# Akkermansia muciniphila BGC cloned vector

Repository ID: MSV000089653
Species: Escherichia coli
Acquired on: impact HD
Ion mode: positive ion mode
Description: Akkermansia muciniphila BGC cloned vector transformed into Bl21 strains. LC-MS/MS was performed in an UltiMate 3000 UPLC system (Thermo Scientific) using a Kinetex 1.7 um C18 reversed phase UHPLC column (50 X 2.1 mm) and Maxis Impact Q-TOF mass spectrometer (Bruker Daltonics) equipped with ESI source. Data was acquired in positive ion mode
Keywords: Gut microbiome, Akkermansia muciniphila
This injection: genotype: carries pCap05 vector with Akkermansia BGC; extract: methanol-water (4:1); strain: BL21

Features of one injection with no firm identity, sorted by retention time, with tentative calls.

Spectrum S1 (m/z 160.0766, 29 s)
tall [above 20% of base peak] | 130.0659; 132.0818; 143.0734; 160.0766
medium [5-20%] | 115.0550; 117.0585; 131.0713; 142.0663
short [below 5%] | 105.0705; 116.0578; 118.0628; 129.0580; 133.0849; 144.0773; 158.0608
Tentatively quinolin-4-ylmethanol, OCc1ccnc2ccccc12 (C10H9NO, [M+H]+). Likely class: Quinolines and derivatives. (p = 0.60).
Assigned peaks: 160.0766 precursor; 142.0663 C10H8N+; 132.0818 C9H10N+; 130.0659 C9H8N+; 115.0550 C9H7+
Chance of each structure for C10H9NO [M+H]+: quinolin-4-ylmethanol, OCc1ccnc2ccccc12 (0.60); something else (0.40)

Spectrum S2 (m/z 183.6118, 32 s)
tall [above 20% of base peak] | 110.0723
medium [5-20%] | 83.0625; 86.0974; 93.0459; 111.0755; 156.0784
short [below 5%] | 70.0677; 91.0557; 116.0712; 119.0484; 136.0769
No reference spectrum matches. Formula: undetermined.

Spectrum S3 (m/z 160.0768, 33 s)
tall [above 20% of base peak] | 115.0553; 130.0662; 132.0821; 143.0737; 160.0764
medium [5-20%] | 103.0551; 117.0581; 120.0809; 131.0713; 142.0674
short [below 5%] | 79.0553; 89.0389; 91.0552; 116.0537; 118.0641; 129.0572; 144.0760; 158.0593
Tentatively quinolin-4-ylmethanol, OCc1ccnc2ccccc12 (C10H9NO, [M+H]+). Likely class: Quinolines and derivatives. (p = 0.60).
Assigned peaks: 160.0764 precursor; 142.0674 C10H8N+; 132.0821 C9H10N+; 130.0662 C9H8N+; 115.0553 C9H7+; 103.0551 C8H7+
Chance of each structure for C10H9NO [M+H]+: quinolin-4-ylmethanol, OCc1ccnc2ccccc12 (0.60); something else (0.40)

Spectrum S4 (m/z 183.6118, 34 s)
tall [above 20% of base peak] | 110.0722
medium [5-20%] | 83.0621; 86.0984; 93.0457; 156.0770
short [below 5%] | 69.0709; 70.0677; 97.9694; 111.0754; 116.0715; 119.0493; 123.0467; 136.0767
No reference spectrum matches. Formula: undetermined.

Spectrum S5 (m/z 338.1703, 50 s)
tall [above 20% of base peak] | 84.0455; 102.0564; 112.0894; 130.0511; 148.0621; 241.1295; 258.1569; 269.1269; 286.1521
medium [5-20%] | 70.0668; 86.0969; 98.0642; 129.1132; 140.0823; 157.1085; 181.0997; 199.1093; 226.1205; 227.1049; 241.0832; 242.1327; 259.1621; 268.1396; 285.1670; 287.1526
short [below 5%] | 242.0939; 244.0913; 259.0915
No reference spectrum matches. Formula: undetermined. Small ions: 130.0511 C5H8NO3+, 129.1132 C5H13N4+, 102.0564 C4H8NO2+, 86.0969 C5H12N+, 84.0455 C4H6NO+, 70.0668 C4H8N+.

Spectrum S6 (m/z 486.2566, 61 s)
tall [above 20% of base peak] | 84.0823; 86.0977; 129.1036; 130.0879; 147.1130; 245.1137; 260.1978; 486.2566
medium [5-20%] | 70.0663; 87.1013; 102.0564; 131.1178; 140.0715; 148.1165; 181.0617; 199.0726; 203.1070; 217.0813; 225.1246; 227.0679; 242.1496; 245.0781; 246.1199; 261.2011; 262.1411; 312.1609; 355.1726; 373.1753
Tentative composition C21H36N5O8+. A better scan would help confirm this. (p = 0.76).
Assigned peaks: 486.2566 precursor; 312.1609 C19H22NO3+; 262.1411 C10H20N3O5+; 260.1978 C12H26N3O3+; 245.0781 C9H13N2O6+; 227.0679 C9H11N2O5+; 225.1246 C11H17N2O3+; 203.1070 C13H15O2+; 199.0726 C8H11N2O4+; 181.0617 C8H9N2O3+; 147.1130 C6H15N2O2+; 140.0715 C7H10NO2+; 130.0879 C6H12NO2+; 129.1036 C6H13N2O+; 102.0564 C4H8NO2+; 86.0977 C5H12N+; 84.0823 C5H10N+; 70.0663 C4H8N+

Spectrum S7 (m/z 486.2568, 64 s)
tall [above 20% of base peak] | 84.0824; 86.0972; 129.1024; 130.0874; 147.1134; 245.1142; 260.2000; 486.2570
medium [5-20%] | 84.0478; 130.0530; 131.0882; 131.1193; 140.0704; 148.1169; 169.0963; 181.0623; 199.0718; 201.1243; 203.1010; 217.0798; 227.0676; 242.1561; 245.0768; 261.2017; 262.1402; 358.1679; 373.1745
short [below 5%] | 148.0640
Tentative composition C21H36N5O8+. (p = 0.78).
Assigned peaks: 486.2570 precursor; 373.1745 C15H25N4O7+; 262.1402 C10H20N3O5+; 260.2000 C12H26N3O3+; 245.1142 C10H17N2O5+; 242.1561 C16H20NO+; 227.0676 C9H11N2O5+; 201.1243 C9H17N2O3+; 199.0718 C8H11N2O4+; 181.0623 C8H9N2O3+; 147.1134 C6H15N2O2+; 131.1193 C6H15N2O+; 130.0874 C6H12NO2+; 129.1024 C6H13N2O+; 86.0972 C5H12N+; 84.0824 C5H10N+

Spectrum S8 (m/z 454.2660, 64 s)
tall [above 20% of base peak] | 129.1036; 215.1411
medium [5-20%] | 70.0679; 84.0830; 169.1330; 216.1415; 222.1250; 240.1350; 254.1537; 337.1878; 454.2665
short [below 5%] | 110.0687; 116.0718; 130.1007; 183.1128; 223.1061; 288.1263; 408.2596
C21H36N5O6+; most likely C21H35N5O6 as [M+H]+. No structure assigned. Likely class: Polypeptides. A better scan would help confirm this. (p = 0.92).
Assigned peaks: 454.2665 precursor; 337.1878 C16H25N4O4+; 240.1350 C11H18N3O3+; 222.1250 C11H16N3O2+; 215.1411 C10H19N2O3+; 129.1036 C6H13N2O+
Chance of each structure for C21H35N5O6 [M+H]+: CC(C)C(NC(=O)C1CCCN1C(=O)C(CCCCN)NC(=O)C1CCC(=O)N1)C(=O)O (in silico) (0.20); something else (0.80)

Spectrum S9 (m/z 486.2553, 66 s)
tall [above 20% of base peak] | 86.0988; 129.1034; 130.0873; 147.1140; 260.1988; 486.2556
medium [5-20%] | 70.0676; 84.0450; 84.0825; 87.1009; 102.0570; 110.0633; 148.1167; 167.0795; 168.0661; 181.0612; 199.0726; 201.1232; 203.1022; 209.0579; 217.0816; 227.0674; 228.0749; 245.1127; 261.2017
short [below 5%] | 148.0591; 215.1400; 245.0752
Tentative composition C21H36N5O8+. A better scan would help confirm this. (p = 0.76).
Assigned peaks: 486.2556 precursor; 260.1988 C12H26N3O3+; 245.0752 C4H13N4O8+; 227.0674 C9H11N2O5+; 215.1400 C10H19N2O3+; 209.0579 C9H9N2O4+; 199.0726 C8H11N2O4+; 181.0612 C8H9N2O3+; 168.0661 C8H10NO3+; 147.1140 C6H15N2O2+; 130.0873 C6H12NO2+; 129.1034 C6H13N2O+; 102.0570 C4H8NO2+; 84.0825 C5H10N+; 84.0450 C4H6NO+

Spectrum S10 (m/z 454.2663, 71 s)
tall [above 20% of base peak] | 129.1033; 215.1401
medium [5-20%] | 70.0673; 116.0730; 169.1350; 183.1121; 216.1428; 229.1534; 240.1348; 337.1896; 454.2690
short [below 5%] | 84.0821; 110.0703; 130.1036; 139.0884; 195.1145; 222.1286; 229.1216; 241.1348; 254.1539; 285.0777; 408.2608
C21H36N5O6+; most likely C21H35N5O6 as [M+H]+. No structure assigned. Likely class: Polypeptides. A better scan would help confirm this. (p = 0.91).
Assigned peaks: 454.2690 precursor; 337.1896 C16H25N4O4+; 240.1348 C11H18N3O3+; 215.1401 C10H19N2O3+; 169.1350 C9H17N2O+; 129.1033 C6H13N2O+; 116.0730 C5H10NO2+; 84.0821 C5H10N+
Chance of each structure for C21H35N5O6 [M+H]+: CC(C)C(NC(=O)C1CCCN1C(=O)C(CCCCN)NC(=O)C1CCC(=O)N1)C(=O)O (in silico) (0.20); something else (0.80)

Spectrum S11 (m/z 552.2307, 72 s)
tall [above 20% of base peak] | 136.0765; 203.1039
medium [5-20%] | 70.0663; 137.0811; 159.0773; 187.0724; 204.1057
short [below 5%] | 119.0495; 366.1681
[M+H]+ of C24H33N5O10; a weak lead is CC(NC(=O)C(N)CC(=O)O)C(=O)NC(Cc1ccc(O)cc1)C(=O)N1CCCC1C(=O)NC(CO)C(=O)O or something close to it. Likely class: Polypeptides. (p = 0.51).
Assigned peaks: 203.1039 C8H15N2O4+; 187.0724 C7H11N2O4+; 159.0773 C6H11N2O3+; 136.0765 C8H10NO+; 119.0495 C8H7O+; 70.0663 C4H8N+
Chance of each structure for C24H33N5O10 [M+H]+: CC(NC(=O)C(N)CC(=O)O)C(=O)NC(Cc1ccc(O)cc1)C(=O)N1CCCC1C(=O)NC(CO)C(=O)O (0.24); NCC(=O)NC(CCC(=O)O)C(=O)NC(Cc1ccc(O)cc1)C(=O)N1CCCC1C(=O)NC(CO)C(=O)O (in silico) (0.03); something else (0.73)

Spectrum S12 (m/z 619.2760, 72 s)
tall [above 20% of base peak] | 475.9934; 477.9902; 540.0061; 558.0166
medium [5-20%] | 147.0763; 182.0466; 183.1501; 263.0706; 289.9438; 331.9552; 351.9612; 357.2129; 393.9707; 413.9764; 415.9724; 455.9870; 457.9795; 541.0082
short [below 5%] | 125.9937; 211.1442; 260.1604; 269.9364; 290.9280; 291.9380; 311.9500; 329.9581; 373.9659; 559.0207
Tentative composition C25H43N6O10S+. This ion alone may not settle the call. Some main peaks are unassigned, so the spectrum may be mixed.

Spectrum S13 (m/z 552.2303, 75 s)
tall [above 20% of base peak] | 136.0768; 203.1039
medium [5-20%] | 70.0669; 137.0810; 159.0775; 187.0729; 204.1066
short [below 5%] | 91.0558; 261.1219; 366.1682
[M+H]+ of C24H33N5O10; a weak lead is CC(NC(=O)C(N)CC(=O)O)C(=O)NC(Cc1ccc(O)cc1)C(=O)N1CCCC1C(=O)NC(CO)C(=O)O or something close to it. Likely class: Polypeptides. (p = 0.51).
Assigned peaks: 203.1039 C8H15N2O4+; 187.0729 C7H11N2O4+; 159.0775 C6H11N2O3+; 136.0768 C8H10NO+; 70.0669 C4H8N+
Chance of each structure for C24H33N5O10 [M+H]+: CC(NC(=O)C(N)CC(=O)O)C(=O)NC(Cc1ccc(O)cc1)C(=O)N1CCCC1C(=O)NC(CO)C(=O)O (0.24); NCC(=O)NC(CCC(=O)O)C(=O)NC(Cc1ccc(O)cc1)C(=O)N1CCCC1C(=O)NC(CO)C(=O)O (in silico) (0.03); something else (0.73)

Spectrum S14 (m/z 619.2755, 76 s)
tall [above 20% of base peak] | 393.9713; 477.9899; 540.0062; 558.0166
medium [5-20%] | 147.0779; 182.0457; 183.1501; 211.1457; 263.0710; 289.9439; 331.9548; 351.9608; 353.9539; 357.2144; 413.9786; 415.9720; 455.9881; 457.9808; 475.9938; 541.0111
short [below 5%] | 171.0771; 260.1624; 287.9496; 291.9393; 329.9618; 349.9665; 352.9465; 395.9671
Tentative composition C25H43N6O10S+. This ion alone may not settle the call. Some main peaks are unassigned, so the spectrum may be mixed.

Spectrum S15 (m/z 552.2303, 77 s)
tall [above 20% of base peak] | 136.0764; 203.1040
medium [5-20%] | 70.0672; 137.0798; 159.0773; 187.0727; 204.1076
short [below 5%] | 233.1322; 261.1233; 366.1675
[M+H]+ of C24H33N5O10; a weak lead is CC(NC(=O)C(N)CC(=O)O)C(=O)NC(Cc1ccc(O)cc1)C(=O)N1CCCC1C(=O)NC(CO)C(=O)O or something close to it. Likely class: Polypeptides. (p = 0.52).
Assigned peaks: 203.1040 C8H15N2O4+; 187.0727 C7H11N2O4+; 159.0773 C6H11N2O3+; 136.0764 C8H10NO+; 70.0672 C4H8N+
Chance of each structure for C24H33N5O10 [M+H]+: CC(NC(=O)C(N)CC(=O)O)C(=O)NC(Cc1ccc(O)cc1)C(=O)N1CCCC1C(=O)NC(CO)C(=O)O (0.24); NCC(=O)NC(CCC(=O)O)C(=O)NC(Cc1ccc(O)cc1)C(=O)N1CCCC1C(=O)NC(CO)C(=O)O (in silico) (0.03); something else (0.73)

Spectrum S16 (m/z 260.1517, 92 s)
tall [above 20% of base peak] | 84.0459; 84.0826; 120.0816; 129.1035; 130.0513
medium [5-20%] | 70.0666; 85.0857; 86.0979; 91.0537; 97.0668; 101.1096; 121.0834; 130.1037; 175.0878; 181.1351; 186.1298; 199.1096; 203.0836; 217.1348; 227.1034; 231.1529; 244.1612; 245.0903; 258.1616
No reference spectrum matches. Ranked ion formulas (unconfirmed): C13H18N5O+, score 0.47. Small ions: 101.1096 C5H13N2+, 97.0668 C6H9O+, 86.0979 C5H12N+, 84.0826 C5H10N+, 84.0459 C4H6NO+, 70.0666 C4H8N+.

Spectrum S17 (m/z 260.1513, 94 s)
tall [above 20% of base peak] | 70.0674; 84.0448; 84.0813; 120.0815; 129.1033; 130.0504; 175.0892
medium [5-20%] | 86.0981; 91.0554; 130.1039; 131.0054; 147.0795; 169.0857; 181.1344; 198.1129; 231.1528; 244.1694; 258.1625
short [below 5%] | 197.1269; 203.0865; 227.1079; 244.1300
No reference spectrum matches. Formula: undetermined. Small ions: 86.0981 C5H12N+, 84.0813 C5H10N+.

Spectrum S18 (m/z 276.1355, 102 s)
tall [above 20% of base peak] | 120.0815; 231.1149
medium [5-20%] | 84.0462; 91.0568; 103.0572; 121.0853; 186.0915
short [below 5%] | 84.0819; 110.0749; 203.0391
[M+H]+ of C14H17N3O3; a weak lead is Cyclo(S-Phe-S-Gln), NC(=O)CCC1NC(=O)C(Cc2ccccc2)NC1=O or something close to it. Likely class: Carboxylic acids and derivatives. (p = 0.66).
Assigned peaks: 231.1149 C13H15N2O2+; 186.0915 C12H12NO+; 120.0815 C8H10N+; 84.0462 C4H6NO+
Chance of each structure for C14H17N3O3 [M+H]+: Cyclo(S-Phe-S-Gln), NC(=O)CCC1NC(=O)C(Cc2ccccc2)NC1=O (0.66); something else (0.34)

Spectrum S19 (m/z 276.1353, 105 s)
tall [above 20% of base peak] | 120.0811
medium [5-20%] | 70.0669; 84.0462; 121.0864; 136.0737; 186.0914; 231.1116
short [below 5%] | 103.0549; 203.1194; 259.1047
[M+H]+ of C14H17N3O3; a weak lead is Cyclo(S-Phe-S-Gln), NC(=O)CCC1NC(=O)C(Cc2ccccc2)NC1=O or something close to it. Likely class: Carboxylic acids and derivatives. (p = 0.66).
Assigned peaks: 186.0914 C12H12NO+; 136.0737 C3H10N3O3+; 120.0811 C8H10N+; 103.0549 C8H7+; 84.0462 C4H6NO+; 70.0669 C4H8N+
Chance of each structure for C14H17N3O3 [M+H]+: Cyclo(S-Phe-S-Gln), NC(=O)CCC1NC(=O)C(Cc2ccccc2)NC1=O (0.66); something else (0.34)
